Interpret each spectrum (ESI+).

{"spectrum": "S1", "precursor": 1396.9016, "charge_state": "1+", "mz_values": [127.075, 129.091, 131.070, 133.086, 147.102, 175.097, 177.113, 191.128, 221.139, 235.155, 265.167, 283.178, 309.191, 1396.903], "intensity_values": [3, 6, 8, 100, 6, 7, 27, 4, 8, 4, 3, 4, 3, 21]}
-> Low-mass fragments fit 147.102 C7H15O3+, 131.070 C6H11O3+, 129.091 C7H13O2+. tR 7.3 min.

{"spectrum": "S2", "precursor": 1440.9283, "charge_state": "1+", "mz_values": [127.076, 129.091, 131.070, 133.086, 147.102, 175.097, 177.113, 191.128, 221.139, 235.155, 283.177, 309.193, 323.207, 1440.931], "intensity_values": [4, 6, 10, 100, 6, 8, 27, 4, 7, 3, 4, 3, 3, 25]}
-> Low-mass fragments fit 147.102 C7H15O3+, 131.070 C6H11O3+, 129.091 C7H13O2+. tR 7.3 min.

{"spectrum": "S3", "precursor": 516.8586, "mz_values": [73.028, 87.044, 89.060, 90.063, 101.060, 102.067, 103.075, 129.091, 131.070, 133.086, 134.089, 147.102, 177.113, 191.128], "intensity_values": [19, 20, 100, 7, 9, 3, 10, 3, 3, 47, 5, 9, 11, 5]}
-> Low-mass fragments fit 147.102 C7H15O3+, 103.075 C5H11O2+, 101.060 C5H9O2+, 89.060 C4H9O2+, 87.044 C4H7O2+, 73.028 C3H5O2+. Commonly read as 89.060 (polyethylene glycol unit), though other structures fit. tR 7.4 min.

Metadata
Sample origin: Escherichia coli
Acquired on: Orbitrap ID-X
Run details: medium: M20; extract: XAD resin; method: Orbitrap ID-X LC-MS/MS
Title: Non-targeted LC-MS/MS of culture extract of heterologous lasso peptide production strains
